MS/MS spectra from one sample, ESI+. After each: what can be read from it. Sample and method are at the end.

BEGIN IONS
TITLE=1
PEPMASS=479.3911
110.0735 6
156.0769 5
161.1352 6 C12H17+
169.1006 4 C13H13+
199.1570 4
213.1664 5 C16H21+
227.1496 5
227.1802 5 C17H23+
319.2475 5
337.2553 7
408.3295 19 C28H42NO+ loss of H9NO3
409.3340 13 C25H45O4+ loss of C3H6N2
425.3576 47 C28H45N2O+ loss of 3 H2O
426.3614 23
427.3650 5
443.3708 50 C28H47N2O2+ loss of 2 H2O
444.3710 15
451.2508 4
461.3787 29 C28H49N2O3+ loss of H2O
462.3784 8
477.2124 6
479.3923 100 C28H51N2O4+ (precursor)
END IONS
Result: [M+H]+ of C28H50N2O4; probably Putrescine-CA, CC(CCC(=O)NCCCCN)C1CCC2C3C(O)CC4CC(O)CCC4(C)C3CC(O)C12C or a near isomer. Class: Steroids and steroid derivatives. tR 4.8 min.
Candidates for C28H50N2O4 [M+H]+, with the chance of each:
Putrescine-CA, CC(CCC(=O)NCCCCN)C1CCC2C3C(O)CC4CC(O)CCC4(C)C3CC(O)C12C 48%
CC(CCC(=O)NCCCCN)C1CCC2C3C(O)C(O)C4CC(O)CCC4(C)C3CCC12C (in silico) 3%
something else 49%

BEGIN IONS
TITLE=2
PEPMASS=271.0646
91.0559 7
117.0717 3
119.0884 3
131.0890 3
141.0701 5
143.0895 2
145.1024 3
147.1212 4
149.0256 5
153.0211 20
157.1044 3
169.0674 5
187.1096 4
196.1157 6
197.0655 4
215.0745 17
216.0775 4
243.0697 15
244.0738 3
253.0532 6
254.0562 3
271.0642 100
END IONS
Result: Composition C15H11O5+; not identified further. This scan alone may not settle the call. tR 4.9 min.

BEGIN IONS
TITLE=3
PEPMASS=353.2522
143.0876 85 C11H11+
145.1039 100 C11H13+
147.1193 36 C11H15+
157.1031 70 C12H13+
159.1202 48
169.1047 37
171.1191 33 C13H15+
183.1194 46 C14H15+
185.1356 64 C14H17+
197.1348 28 C15H17+
199.1512 45 C15H19+
209.1356 41 C16H17+
225.1682 55
227.1457 47 C16H19O+
235.1510 65 C18H19+
245.1571 58 C16H21O2+
253.1610 43 C18H21O+
271.1724 50 C18H23O2+ loss of C6H10
285.1910 30
297.1890 50 C20H25O2+ loss of C4H8
335.2389 33 C24H31O+ loss of H2O
353.2508 53 C24H33O2+ (precursor)
END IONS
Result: Composition C24H33O2+; not identified further. This scan alone may not settle the call. tR 5.4 min.

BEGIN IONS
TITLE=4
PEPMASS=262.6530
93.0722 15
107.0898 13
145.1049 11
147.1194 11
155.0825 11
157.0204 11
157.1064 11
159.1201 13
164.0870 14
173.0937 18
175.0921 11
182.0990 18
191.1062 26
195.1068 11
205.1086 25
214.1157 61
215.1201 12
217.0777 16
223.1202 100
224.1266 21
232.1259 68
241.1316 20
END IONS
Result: No confident formula. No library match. tR 5.3 min.

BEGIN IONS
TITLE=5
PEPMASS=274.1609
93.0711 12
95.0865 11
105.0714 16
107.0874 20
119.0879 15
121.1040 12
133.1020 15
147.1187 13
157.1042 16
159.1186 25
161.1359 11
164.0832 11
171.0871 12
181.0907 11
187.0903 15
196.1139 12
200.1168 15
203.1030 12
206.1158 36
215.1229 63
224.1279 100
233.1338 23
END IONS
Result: Precursor loses C6H6 to 196.1139. Low-mass fragments fit 121.1040 C9H13+, 107.0874 C8H11+, 93.0711 C7H9+. No confident formula. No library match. tR 5.4 min.

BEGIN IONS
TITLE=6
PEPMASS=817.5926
147.1194 1
159.1197 5 C12H15+
161.1356 2
173.1352 1
181.1256 1
193.1254 1
207.1408 1
213.1669 1
247.1730 1
313.2211 2
319.2466 2
337.2579 11
338.2611 3
343.2685 2
345.2837 1
355.2685 100 C24H35O2+
356.2718 28
357.2746 3
373.2794 68 C24H37O3+
374.2828 19
375.2857 3
391.2900 4
END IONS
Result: Composition C48H81O10+; not identified further. This scan alone may not settle the call. tR 5.2 min.
Candidates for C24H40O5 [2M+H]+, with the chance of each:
Muricholic acid, CC(CCC(=O)O)C1CCC2C3C(O)C(O)C4CC(O)CCC4(C)C3CCC12C 30%
CC(CCC(=O)O)C1CCC2C3C(O)CC4CC(O)CCC4(C)C3C(O)CC12C 6%
something else 64%

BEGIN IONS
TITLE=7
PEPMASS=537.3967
84.0830 6 C5H10N+
128.0735 5
129.1045 19 C6H13N2O+
130.0893 16
147.1146 24 C6H15N2O2+
148.0062 6
154.9349 3
209.1344 4 C16H17+
211.1505 5 C16H19+
227.1478 5
319.2466 8 C17H35O5+
337.2562 27
338.2616 9
355.2695 3
455.1486 4
483.3662 51 C30H47N2O3+ loss of 3 H2O
484.3679 22
501.3751 32 C30H49N2O4+ loss of 2 H2O
502.3779 13
519.3870 25 C30H51N2O5+ loss of H2O
520.3909 10
537.3971 100 C30H53N2O6+ (precursor)
END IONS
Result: Tentatively Lys-CA, CC(CCC(=O)NC(CCCCN)C(=O)O)C1CCC2C3C(O)CC4CC(O)CCC4(C)C3CC(O)C12C (C30H52N2O6, [M+H]+). Class: Steroids and steroid derivatives. tR 4.8 min.
Candidates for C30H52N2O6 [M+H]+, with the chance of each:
Lys-CA, CC(CCC(=O)NC(CCCCN)C(=O)O)C1CCC2C3C(O)CC4CC(O)CCC4(C)C3CC(O)C12C 55%
something else 45%

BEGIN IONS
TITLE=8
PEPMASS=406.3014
95.0889 9
131.0893 8
133.1065 7
135.1207 7
147.1198 11
149.1365 6
155.0882 6 C12H11+
159.1178 10 C12H15+
161.1349 6 C12H17+
173.1346 7 C13H17+
179.1111 8
193.1225 6 C12H17O2+
195.1443 6
283.2480 7
353.2501 15 C24H33O2+ loss of 2 H2O + NH3
360.2983 7
370.2864 7
371.2769 13
387.0796 6
388.2913 77 C24H38NO3+ loss of H2O
389.2976 17
406.3021 100 C24H40NO4+ (precursor)
END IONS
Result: Ion formula probably C24H40NO4+. This scan alone may not settle the call. tR 4.6 min.
Candidates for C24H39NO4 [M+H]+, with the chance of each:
CC(CCC(=O)O)C1CCC2C3NC(=O)CC4CC(O)CCC4(C)C3CCC12C 7%
CC(CCC(=O)O)C1CCC2C3CCC4CC(O)CCC4(C)C3CC(=O)NC12C 4%
something else 89%

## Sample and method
Organism or sample type: Mus musculus
Instrument: maXis
Preparation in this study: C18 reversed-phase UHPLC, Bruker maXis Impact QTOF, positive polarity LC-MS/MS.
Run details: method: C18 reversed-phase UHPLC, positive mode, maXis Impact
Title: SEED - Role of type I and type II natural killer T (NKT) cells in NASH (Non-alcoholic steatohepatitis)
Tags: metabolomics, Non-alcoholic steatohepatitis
